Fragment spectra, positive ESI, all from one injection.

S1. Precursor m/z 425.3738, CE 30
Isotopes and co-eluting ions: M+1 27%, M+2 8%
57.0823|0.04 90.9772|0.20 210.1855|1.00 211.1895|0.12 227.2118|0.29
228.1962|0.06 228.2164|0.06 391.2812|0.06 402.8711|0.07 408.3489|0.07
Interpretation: Tentative composition C25H49N2O3+. Estimated probability 0.78. RT = 4.8 min.
Peak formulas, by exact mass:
  210.1855: C13H24NO+
  227.2118: C13H27N2O+
  228.1962: C13H26NO2+
  408.3489: C25H46NO3+

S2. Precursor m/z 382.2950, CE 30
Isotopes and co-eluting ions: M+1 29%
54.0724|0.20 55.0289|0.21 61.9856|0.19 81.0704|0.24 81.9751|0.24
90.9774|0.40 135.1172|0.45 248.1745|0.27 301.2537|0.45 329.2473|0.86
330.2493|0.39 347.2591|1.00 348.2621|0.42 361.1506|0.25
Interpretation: Ion formula C22H40NO4+; adduct and structure open. RT = 4.8 min

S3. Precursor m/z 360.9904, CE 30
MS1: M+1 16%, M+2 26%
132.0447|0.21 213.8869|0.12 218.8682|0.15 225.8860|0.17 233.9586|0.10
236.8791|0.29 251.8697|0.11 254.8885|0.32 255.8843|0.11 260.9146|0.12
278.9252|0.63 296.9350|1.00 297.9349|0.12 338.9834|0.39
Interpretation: Reads as inorganic or metal-containing ion. Estimated probability 0.80. RT = 4.9 min

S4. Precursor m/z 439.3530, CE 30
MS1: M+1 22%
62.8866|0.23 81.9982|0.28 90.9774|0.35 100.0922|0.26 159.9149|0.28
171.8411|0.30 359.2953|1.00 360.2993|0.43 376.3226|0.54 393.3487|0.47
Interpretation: Neutral losses: CH2O2 to 393.3487. Tentative formulas, best first: C25H47N2O4+ 0.61. Top candidate: [M+H]+ of C25H46N2O4. Assuming C25H47N2O4+: peaks explained: 393.3487 C24H45N2O2+, 376.3226 C24H42NO2+, 359.2953 C24H39O2+. RT = 5.2 min

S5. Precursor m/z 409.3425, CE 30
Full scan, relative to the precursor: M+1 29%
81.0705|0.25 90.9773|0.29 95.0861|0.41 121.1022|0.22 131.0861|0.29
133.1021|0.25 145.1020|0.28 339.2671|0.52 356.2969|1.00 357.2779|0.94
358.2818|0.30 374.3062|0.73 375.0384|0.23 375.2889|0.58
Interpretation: Tentative composition C24H45N2O3+. Estimated probability 0.81. RT = 5.3 min.
Peak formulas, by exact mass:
  81.0705: C6H9+
  95.0861: C7H11+
  121.1022: C9H13+
  131.0861: C10H11+
  133.1021: C10H13+
  145.1020: C11H13+
  356.2969: C24H38NO+
  374.3062: C24H40NO2+

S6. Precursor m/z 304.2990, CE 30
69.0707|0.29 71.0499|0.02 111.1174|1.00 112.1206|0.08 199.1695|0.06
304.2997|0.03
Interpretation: Tentative composition C21H38N+. Estimated probability 0.78. The spectrum may be mixed. RT = 5.3 min.
Peak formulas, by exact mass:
  69.0707: C5H9+
  111.1174: C8H15+
  304.2997: precursor

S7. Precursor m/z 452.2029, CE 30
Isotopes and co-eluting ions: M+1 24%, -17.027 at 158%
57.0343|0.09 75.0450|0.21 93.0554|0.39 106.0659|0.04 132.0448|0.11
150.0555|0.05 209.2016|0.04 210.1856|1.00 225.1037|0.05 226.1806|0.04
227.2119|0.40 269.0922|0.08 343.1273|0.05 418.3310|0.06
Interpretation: Ion C21H30N3O8+, likely [M+NH4]+ of C21H26N2O8; structure open. Likely class: Benzene and substituted derivatives. A better scan would help confirm this. Estimated probability 0.88. RT = 5.3 min.
Possible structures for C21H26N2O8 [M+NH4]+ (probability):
  O=C(Nc1ccc(Cc2ccc(NC(=O)OCC(O)CO)cc2)cc1)OCC(O)CO (in silico) 17%
  O=C(Nc1ccc(Cc2ccc(NC(=O)OC(CO)CO)cc2)cc1)OC(CO)CO 5%
  not listed 78%
Peak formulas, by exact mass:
  57.0343: C3H5O+
  75.0450: C3H7O2+
  93.0554: C3H9O3+
  106.0659: C7H8N+
  132.0448: C8H6NO+
  150.0555: C8H8NO2+
  210.1856: C13H24NO+
  225.1037: C14H13N2O+
  226.1806: C13H24NO2+

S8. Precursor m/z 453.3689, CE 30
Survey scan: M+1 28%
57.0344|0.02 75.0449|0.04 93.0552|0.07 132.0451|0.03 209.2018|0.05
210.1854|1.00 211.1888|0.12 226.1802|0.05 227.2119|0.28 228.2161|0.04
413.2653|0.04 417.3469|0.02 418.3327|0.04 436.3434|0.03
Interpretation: Tentative composition C26H49N2O4+. Estimated probability 0.85. RT = 5.4 min.
Peak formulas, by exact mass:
  93.0552: C3H9O3+
  209.2018: C13H25N2+
  210.1854: C13H24NO+
  226.1802: C13H24NO2+
  227.2119: C13H27N2O+

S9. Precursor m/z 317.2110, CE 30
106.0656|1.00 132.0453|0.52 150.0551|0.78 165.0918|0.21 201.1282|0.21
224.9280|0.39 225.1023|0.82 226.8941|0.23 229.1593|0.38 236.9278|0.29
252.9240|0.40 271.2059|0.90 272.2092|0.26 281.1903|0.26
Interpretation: Tentative composition C20H29O3+. Much of the strong signal is not assigned to this ion. The spectrum may be mixed. RT = 5.5 min

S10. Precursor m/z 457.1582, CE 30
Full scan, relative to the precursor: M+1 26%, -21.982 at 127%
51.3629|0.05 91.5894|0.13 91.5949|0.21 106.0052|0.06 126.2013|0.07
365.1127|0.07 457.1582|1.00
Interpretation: Ion formula C21H26N2NaO8+; adduct and structure open. This ion alone may not settle the call. RT = 5.7 min

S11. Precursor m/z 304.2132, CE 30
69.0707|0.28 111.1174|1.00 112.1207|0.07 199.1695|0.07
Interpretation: Unassigned. The spectrum may be mixed. RT = 5.7 min

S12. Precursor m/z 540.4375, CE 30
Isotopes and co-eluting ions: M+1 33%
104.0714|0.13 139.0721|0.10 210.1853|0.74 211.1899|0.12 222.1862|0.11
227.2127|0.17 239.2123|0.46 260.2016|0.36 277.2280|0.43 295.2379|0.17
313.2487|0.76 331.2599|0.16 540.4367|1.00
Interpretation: Tentative formulas, best first: C30H58N3O5+ 0.37. RT = 5.8 min

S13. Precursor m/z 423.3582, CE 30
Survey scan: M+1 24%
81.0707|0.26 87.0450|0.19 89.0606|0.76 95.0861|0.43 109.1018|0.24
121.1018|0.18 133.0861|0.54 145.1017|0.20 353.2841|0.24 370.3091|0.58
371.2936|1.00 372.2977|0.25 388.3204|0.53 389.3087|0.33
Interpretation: Unassigned. RT = 6.3 min

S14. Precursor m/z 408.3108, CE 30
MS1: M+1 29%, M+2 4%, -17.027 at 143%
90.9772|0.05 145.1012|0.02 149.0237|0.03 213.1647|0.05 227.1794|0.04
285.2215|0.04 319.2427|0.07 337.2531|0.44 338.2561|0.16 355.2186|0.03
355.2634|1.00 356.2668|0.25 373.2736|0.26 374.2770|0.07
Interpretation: [M+NH4]+ of C24H38O4; a weak lead is 7alpha-hydroxy-3-oxo-5beta-cholan-24-oate, CC(CCC(=O)O)C1CCC2C3C(O)CC4CC(=O)CCC4(C)C3CCC12C or something close to it. Likely class: Steroids and steroid derivatives. Estimated probability 0.66. RT = 6.3 min.
Possible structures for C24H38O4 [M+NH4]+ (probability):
  7alpha-hydroxy-3-oxo-5beta-cholan-24-oate, CC(CCC(=O)O)C1CCC2C3C(O)CC4CC(=O)CCC4(C)C3CCC12C 40%
  12alpha-hydroxy-3-oxo-5beta-cholan-24-oate, CC(CCC(=O)O)C1CCC2C3CCC4CC(=O)CCC4(C)C3CC(O)C12C 24%
  3beta-Hydroxy-11-oxo-5beta-cholan-24-oic Acid, CC(CCC(=O)O)C1CCC2C3CCC4CC(O)CCC4(C)C3C(=O)CC12C 6%
  CC(CCC(=O)O)C1CCC2C3CC(=O)C4CC(O)CCC4(C)C3CCC12C 5%
  not listed 25%
Peak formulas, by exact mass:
  213.1647: C16H21+
  319.2427: C24H31+
  337.2531: C24H33O+
  355.2634: C24H35O2+

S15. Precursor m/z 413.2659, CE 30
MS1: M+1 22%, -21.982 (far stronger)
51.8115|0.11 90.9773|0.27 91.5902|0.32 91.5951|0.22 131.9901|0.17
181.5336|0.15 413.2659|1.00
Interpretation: Ion formula C24H38NaO4+; adduct and structure open. This ion alone may not settle the call. Much of the strong signal is not assigned to this ion. RT = 6.3 min

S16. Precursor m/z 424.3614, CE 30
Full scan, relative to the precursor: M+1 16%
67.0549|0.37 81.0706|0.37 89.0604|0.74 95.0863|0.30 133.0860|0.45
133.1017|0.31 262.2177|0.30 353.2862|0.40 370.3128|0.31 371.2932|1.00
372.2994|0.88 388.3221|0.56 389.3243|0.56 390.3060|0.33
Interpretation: Neutral losses: H2O + NH3 to 389.3243. RT = 6.3 min

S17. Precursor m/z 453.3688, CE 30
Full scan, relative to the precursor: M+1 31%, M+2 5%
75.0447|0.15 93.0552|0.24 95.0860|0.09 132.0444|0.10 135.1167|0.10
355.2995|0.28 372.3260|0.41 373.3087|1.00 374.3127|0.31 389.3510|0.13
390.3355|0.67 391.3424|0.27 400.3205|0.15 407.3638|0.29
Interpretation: Neutral losses: CH2O2 to 407.3638. RT = 6.6 min

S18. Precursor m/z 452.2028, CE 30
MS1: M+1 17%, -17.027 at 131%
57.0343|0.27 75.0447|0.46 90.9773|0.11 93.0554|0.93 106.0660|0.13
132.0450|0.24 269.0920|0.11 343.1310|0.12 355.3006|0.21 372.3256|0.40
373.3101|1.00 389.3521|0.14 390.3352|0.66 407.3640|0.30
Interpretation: Ion formula C21H30N3O8+; adduct and structure open. A better scan would help confirm this. Much of the strong signal is not assigned to this ion. RT = 6.6 min

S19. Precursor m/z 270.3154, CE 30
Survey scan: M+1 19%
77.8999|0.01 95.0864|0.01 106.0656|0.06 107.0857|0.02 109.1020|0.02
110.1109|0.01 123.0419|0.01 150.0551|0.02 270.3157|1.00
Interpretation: Ion formula C18H40N+; adduct and structure open. RT = 6.9 min

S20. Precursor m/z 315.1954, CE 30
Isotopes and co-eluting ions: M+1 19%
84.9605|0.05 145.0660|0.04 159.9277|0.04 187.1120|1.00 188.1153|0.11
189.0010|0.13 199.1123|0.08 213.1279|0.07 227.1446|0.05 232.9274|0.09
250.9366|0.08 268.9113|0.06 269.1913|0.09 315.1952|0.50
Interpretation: Tentatively CC(C)c1ccc2c(c1)C(=O)CC1C(C)(C(=O)O)CCCC21C (C20H26O3, [M+H]+). Likely class: Prenol lipids. Estimated probability 0.65. RT = 6.9 min.
Possible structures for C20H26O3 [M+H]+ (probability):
  CC(C)c1ccc2c(c1)C(=O)CC1C(C)(C(=O)O)CCCC21C 65%
  CC(C)c1ccc2c(c1)C(=O)CC1C(C)(C)CCCC21C(=O)O 6%
  CC(C)c1ccc2c(c1)C(=O)CC1C(C)(OC=O)CCCC21C 5%
  CC(C)c1ccc2c(c1)CC(=O)C1C(C)(C(=O)O)CCCC21C 4%
  CC(C)c1ccc2c(c1)C(=O)CC1(C)C(C(=O)O)CCCC21C 4%
  not listed 16%
Peak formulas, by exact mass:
  145.0660: C10H9O+
  187.1120: C13H15O+
  199.1123: C14H15O+
  213.1279: C15H17O+
  227.1446: C16H19O+
  269.1913: C19H25O+
  315.1952: precursor

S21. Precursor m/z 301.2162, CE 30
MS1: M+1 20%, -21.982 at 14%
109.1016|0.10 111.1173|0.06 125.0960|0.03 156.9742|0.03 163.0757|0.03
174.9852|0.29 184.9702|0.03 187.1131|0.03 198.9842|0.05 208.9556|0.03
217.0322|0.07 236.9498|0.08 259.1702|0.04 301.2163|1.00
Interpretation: Neutral losses: C3H6 to 259.1702. RT = 7.0 min

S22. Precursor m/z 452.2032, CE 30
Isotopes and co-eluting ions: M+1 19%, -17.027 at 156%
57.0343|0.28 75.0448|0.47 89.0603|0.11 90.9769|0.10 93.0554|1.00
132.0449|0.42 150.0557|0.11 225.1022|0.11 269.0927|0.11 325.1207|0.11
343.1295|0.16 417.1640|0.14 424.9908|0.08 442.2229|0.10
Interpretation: Ion C21H30N3O8+, likely [M+NH4]+ of C21H26N2O8; structure open. A better scan would help confirm this. Estimated probability 0.88. RT = 7.5 min.
Possible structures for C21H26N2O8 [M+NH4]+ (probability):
  O=C(Nc1ccc(Cc2ccc(NC(=O)OCC(O)CO)cc2)cc1)OCC(O)CO (in silico) 17%
  O=C(Nc1ccc(Cc2ccc(NC(=O)OC(CO)CO)cc2)cc1)OC(CO)CO 5%
  not listed 78%
Peak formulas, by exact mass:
  57.0343: C3H5O+
  75.0448: C3H7O2+
  89.0603: C4H9O2+
  93.0554: C3H9O3+
  132.0449: C8H6NO+
  150.0557: C8H8NO2+
  225.1022: C14H13N2O+
  343.1295: C18H19N2O5+

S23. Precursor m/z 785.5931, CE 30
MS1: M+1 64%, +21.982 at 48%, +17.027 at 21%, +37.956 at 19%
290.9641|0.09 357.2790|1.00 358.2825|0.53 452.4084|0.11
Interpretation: Tentative composition C48H81O8+. Estimated probability 0.81. RT = 7.6 min.
Peak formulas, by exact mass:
  357.2790: C24H37O2+

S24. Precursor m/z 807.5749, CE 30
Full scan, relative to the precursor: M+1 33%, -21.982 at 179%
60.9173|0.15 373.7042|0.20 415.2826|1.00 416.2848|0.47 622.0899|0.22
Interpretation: Tentative composition C48H80NaO8+. This ion alone may not settle the call. Much of the strong signal is not assigned to this ion. RT = 7.7 min

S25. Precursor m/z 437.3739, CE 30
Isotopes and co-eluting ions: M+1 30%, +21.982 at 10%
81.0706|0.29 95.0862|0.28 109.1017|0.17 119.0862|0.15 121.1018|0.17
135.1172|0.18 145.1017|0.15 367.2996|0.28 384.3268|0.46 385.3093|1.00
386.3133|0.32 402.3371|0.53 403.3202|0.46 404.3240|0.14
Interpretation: Neutral losses: H2O + NH3 to 402.3371. RT = 7.8 min

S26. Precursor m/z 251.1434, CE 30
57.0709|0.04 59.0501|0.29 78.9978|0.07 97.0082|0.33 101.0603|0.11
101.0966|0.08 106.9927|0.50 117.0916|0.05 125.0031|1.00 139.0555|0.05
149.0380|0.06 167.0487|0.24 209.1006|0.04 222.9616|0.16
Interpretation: Not annotated. The spectrum may be mixed. RT = 7.8 min

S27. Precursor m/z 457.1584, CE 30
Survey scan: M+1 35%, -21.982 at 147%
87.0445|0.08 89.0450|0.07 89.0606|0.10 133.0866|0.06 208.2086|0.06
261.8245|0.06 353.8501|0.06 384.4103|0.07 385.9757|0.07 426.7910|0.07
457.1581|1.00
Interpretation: Ion formula C21H26N2NaO8+; adduct and structure open. This ion alone may not settle the call. RT = 8.1 min

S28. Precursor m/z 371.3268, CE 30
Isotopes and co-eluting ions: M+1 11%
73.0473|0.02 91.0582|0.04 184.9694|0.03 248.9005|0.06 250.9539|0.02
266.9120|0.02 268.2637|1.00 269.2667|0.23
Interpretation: Tentative formulas, best first: C21H43N2O3+ 0.58. RT = 8.2 min

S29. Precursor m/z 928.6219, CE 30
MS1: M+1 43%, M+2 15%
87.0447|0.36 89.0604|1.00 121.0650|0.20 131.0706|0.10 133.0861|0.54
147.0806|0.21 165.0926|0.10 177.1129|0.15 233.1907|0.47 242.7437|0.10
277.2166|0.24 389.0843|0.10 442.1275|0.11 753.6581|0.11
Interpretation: Ion C46H90NO17+, likely [M+NH4]+ of C46H86O17; structure open. Estimated probability 0.74. RT = 8.2 min.
Possible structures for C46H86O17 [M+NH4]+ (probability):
  CC(C)(C)CC(C)(C)c1ccc(OCCOCCOCCOCCOCCOCCOCCOCCOCCOCCOCCOCCOCCOCCOCCOCCO)cc1 32%
  CCCCCCCCc1ccc(OCCOCCOCCOCCOCCOCCOCCOCCOCCOCCOCCOCCOCCOCCOCCOCCO)cc1 14%
  not listed 54%
Peak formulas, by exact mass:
  87.0447: C4H7O2+
  89.0604: C4H9O2+
  121.0650: C8H9O+
  131.0706: C6H11O3+
  133.0861: C6H13O3+
  147.0806: C10H11O+
  177.1129: C8H17O4+
  233.1907: C16H25O+
  277.2166: C18H29O2+

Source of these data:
Organism listed for the study: Reticulitermes speratus
Acquired on: Q Exactive
Run details: tissue: Primary king midgut content; organism: Reticulitermes speratus; sex: male; isolate: PKMC_MT548
